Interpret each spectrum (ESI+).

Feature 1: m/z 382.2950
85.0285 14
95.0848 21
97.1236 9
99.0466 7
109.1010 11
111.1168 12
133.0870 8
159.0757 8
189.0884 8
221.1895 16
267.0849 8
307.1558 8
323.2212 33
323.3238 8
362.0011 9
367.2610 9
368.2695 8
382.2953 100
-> Tentative composition C22H40NO4+. It comes off at 5.2 min.

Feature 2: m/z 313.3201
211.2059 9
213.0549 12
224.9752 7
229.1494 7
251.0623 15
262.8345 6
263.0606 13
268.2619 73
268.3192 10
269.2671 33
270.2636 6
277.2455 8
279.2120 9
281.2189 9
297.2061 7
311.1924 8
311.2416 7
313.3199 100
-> Tentative composition C19H41N2O+. This scan alone may not settle the call. It comes off at 5.3 min.

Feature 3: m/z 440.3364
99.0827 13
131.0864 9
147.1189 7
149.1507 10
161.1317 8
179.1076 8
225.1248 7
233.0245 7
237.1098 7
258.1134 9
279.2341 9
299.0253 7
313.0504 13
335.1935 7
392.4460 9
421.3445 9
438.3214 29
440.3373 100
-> Tentative composition C25H46NO5+. It comes off at 5.1 min.

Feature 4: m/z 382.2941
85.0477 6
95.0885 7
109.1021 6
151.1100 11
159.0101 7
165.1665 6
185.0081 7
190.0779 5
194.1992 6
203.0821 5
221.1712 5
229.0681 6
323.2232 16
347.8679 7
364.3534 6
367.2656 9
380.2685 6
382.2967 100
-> Tentative composition C22H40NO4+. This scan alone may not settle the call. It comes off at 5.2 min.

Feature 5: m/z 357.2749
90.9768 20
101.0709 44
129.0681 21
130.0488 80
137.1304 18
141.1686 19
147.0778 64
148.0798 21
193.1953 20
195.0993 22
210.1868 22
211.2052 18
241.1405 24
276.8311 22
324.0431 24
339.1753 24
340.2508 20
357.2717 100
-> Likely Gln-C14:0, CCCCCCCCCCCCCC(=O)NC(CCC(N)=O)C(=O)O or a close isomer (C19H36N2O4, [M+H]+). It comes off at 5.3 min.

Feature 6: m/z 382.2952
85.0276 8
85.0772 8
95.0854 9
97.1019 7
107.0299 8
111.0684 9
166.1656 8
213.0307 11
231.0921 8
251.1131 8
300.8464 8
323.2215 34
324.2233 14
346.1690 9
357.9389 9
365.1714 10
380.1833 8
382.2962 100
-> Tentative composition C22H40NO4+. It comes off at 5.2 min.

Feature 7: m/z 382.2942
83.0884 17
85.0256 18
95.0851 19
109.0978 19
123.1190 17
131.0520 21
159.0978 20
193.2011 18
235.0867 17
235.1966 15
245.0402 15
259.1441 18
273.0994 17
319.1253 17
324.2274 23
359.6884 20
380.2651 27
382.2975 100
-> Tentative composition C22H40NO4+. This scan alone may not settle the call. Some main peaks are unassigned, so the spectrum may be mixed. It comes off at 5.3 min.

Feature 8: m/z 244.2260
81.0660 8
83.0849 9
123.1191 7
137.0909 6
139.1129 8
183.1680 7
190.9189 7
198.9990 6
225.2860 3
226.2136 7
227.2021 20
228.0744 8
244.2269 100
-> Ion formula C14H30NO2+; adduct and structure open. It comes off at 5.3 min.

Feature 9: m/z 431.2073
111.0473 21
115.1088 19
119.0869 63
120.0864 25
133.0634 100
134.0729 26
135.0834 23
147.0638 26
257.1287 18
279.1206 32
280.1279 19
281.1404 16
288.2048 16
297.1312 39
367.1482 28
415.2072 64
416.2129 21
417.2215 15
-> Tentative composition C24H31O7+. Some main peaks are unassigned, so the spectrum may be mixed. It comes off at 5.2 min.

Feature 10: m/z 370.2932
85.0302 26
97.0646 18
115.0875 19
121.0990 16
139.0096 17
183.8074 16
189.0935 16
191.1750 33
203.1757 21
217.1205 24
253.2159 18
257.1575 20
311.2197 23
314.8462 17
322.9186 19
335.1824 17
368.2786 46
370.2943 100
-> Tentative composition C21H40NO4+. This scan alone may not settle the call. It comes off at 5.1 min.

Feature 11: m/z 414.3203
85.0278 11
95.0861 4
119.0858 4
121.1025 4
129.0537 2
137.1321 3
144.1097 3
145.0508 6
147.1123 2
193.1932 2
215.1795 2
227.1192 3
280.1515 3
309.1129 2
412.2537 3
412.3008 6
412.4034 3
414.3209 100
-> Tentative composition C23H44NO5+. This scan alone may not settle the call. It comes off at 5.1 min.

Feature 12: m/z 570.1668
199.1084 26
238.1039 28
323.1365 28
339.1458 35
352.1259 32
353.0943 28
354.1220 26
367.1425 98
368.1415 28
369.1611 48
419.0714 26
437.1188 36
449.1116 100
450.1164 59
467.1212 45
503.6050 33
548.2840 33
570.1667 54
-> [M+H]+ of C31H27N3O6S, probably Cc1cc(C)c(Nc2cc(S(=O)(=O)O)c(N)c3c2C(=O)c2ccccc2C3=O)c(C)c1CNC(=O)c1ccccc1. Confidence 0.79. It comes off at 5.3 min.
Peak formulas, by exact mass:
  570.1667: C31H28N3O6S+ (precursor)
  467.1212: C27H19N2O6+
  367.1425: C24H19N2O2+
  354.1220: C22H16N3O2+
  238.1039: C7H16N3O6+
  199.1084: C9H15N2O3+
Possible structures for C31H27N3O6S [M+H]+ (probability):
  Cc1cc(C)c(Nc2cc(S(=O)(=O)O)c(N)c3c2C(=O)c2ccccc2C3=O)c(C)c1CNC(=O)c1ccccc1: 0.79
  none of these: 0.21

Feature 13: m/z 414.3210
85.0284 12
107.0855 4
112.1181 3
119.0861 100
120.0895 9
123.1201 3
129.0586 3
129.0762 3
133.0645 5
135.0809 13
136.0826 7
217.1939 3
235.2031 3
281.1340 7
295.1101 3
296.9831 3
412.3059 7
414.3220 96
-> Tentative composition C23H44NO5+. Confidence 0.88. It comes off at 5.2 min.
Peak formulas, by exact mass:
  414.3220: C23H44NO5+ (precursor)
  135.0809: C9H11O+
  133.0645: C9H9O+
  119.0861: C9H11+
  107.0855: C8H11+
  85.0284: C4H5O2+

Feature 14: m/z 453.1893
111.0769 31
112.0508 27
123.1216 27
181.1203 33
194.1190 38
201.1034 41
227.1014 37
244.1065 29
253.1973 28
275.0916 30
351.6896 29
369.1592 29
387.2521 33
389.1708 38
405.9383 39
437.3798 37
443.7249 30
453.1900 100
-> Tentative composition C24H30NaO7+. This ion alone may not settle the call. Some main peaks are unassigned, so the spectrum may be mixed. It comes off at 5.1 min.

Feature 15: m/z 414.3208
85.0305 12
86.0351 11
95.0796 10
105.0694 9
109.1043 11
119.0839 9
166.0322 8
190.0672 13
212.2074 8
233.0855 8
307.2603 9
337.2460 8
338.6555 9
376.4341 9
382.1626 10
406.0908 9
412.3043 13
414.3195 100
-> Tentative composition C23H44NO5+. This scan alone may not settle the call. It comes off at 5.1 min.

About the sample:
Source: Homo sapiens
Mass spectrometer: maXis
Clinical group: healthy
Method: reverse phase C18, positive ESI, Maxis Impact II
Time: Week 7
Material: skin swab, armpit
Study: Lululemon clothes study
Tags: clothes, beauty
